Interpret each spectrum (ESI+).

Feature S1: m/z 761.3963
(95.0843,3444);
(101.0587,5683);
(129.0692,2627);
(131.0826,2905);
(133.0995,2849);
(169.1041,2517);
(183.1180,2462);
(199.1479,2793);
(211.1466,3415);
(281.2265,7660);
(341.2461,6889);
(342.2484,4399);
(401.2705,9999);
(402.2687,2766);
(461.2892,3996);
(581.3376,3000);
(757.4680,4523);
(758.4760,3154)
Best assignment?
Fragments with one fitting formula: 129.0692 C10H9+, 95.0843 C7H11+. tR 4.9 min.

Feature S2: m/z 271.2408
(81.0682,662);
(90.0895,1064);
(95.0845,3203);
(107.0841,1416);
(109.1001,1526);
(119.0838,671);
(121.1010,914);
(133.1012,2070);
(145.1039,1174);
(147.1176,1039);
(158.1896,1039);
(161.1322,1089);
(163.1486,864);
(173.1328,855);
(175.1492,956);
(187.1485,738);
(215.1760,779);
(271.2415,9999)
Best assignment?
Best ion formula, uncertain: C20H31+. A better scan would help confirm this. tR 4.8 min.

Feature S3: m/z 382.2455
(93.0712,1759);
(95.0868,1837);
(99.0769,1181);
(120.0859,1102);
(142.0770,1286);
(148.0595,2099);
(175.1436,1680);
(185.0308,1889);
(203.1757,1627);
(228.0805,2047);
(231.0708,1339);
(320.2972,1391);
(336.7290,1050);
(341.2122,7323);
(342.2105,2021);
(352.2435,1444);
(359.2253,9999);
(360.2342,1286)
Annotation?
Not annotated. tR 4.6 min.

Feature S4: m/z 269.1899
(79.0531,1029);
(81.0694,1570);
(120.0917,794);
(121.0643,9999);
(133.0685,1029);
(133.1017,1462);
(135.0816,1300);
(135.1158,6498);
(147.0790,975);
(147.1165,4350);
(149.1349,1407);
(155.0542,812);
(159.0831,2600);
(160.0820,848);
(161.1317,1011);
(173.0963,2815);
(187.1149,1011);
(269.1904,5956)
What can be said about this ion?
Tentative formulas, best first: C19H25O+ (49% of fragment height). If C19H25O+: assigned ions: 161.1317 C12H17+, 147.1165 C11H15+, 147.0790 C10H11O+, 135.1158 C10H15+, 121.0643 C8H9O+, 81.0694 C6H9+, 79.0531 C6H7+. tR 3.8 min.

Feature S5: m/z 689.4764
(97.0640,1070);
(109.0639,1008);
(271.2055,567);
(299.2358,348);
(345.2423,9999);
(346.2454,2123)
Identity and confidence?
Best ion formula, uncertain: C44H65O6+. Another ion of the same compound would help confirm this. tR 4.1 min.

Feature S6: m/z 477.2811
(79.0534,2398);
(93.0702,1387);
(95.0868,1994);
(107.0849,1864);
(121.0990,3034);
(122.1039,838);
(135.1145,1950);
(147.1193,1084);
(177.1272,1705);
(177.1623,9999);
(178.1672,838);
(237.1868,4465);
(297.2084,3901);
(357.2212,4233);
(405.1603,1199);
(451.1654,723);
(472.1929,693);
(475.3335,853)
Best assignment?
Fragments with one fitting formula: 107.0849 C8H11+, 79.0534 C6H7+. tR 4.4 min.

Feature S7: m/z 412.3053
(81.0701,306);
(83.0833,447);
(84.0433,2438) C4H6NO+;
(95.0850,723) C7H11+;
(97.1021,370);
(102.0544,1819) C4H8NO2+;
(109.1004,594) C8H13+;
(121.0986,696);
(130.0486,5195) C5H8NO3+;
(131.0529,392);
(135.1193,465);
(137.1320,313);
(148.0596,9999) C5H10NO4+;
(149.0626,742);
(233.2271,329);
(265.2515,812) C18H33O+;
(410.2586,769);
(412.3051,381) C23H42NO5+ precursor
Which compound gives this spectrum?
A weak lead: FA 18:1 amide of glutamic acid, C23H41NO5, [M+H]+. Confidence 0.52. tR 5.6 min.

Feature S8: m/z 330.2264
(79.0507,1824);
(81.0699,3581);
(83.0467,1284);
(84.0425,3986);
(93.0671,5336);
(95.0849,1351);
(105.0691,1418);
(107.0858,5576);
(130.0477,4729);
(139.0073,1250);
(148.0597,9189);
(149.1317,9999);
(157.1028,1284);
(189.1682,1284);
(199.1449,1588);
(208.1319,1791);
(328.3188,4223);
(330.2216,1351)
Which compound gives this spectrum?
The ion is C17H32NO5+. tR 4.0 min.

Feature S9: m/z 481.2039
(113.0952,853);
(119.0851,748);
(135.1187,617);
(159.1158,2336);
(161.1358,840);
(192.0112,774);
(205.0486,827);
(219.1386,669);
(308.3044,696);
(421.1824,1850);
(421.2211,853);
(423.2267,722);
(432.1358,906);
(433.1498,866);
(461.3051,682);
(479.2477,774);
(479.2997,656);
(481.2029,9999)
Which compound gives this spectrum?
Fragments with one fitting formula: 159.1158 C12H15+, 119.0851 C9H11+, 113.0952 C7H13O+. tR 3.7 min.

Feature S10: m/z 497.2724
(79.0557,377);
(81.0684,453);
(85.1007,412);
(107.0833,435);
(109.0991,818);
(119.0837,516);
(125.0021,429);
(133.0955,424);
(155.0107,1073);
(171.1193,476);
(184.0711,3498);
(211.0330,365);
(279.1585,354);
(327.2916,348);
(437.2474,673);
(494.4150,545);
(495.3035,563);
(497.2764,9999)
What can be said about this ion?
Fragments with one fitting formula: 85.1007 C6H13+. tR 4.7 min.

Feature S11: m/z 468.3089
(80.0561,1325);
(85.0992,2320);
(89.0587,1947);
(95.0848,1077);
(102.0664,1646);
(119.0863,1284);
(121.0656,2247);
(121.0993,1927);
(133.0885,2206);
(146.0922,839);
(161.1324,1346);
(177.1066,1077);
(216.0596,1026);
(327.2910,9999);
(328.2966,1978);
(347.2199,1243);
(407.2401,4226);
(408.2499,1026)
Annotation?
Best ion formula, uncertain: C22H47NO7P+. tR 5.0 min.

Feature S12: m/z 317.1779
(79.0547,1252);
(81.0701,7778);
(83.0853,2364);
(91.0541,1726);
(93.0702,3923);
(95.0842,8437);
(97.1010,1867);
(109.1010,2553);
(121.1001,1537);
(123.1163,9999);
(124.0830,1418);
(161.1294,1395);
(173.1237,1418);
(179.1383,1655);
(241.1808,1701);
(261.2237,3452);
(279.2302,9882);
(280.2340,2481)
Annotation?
Fragments with one fitting formula: 123.1163 C9H15+, 121.1001 C9H13+, 109.1010 C8H13+, 97.1010 C7H13+, 91.0541 C7H7+, 83.0853 C6H11+, 81.0701 C6H9+. Often a marker: 91.0541 (benzyl or tropylium); isomers are possible. tR 3.8 min.

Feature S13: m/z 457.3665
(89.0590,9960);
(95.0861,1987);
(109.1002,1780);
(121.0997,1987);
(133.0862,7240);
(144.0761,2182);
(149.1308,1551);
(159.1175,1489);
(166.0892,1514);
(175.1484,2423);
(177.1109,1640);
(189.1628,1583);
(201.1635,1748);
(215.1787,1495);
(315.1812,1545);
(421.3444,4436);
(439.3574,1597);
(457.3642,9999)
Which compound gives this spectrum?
The ion is C30H49O3+. tR 5.3 min.

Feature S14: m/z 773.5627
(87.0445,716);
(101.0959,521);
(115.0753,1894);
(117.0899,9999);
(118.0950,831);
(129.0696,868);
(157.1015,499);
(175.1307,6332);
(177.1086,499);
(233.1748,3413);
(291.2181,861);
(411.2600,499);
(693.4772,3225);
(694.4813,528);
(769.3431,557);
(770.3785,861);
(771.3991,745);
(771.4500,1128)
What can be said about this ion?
Fragments with one fitting formula: 129.0696 C10H9+, 115.0753 C6H11O2+, 101.0959 C6H13O+. tR 4.5 min.

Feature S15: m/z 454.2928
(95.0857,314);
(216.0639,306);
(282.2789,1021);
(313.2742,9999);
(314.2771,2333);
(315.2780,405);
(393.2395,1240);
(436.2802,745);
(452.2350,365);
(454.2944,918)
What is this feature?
The ion is C21H45NO7P+. tR 4.7 min.

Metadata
Organism: Homo sapiens
MS platform: maXis
Extract: 90% ethanol
Material: feces (swab extract)
Method: RP C18 LC-MS/MS positive, maXis qTOF
Dataset: AMG 500 antibiotics 09222016
Tags: Fecal, American Gut, antibiotic
Repository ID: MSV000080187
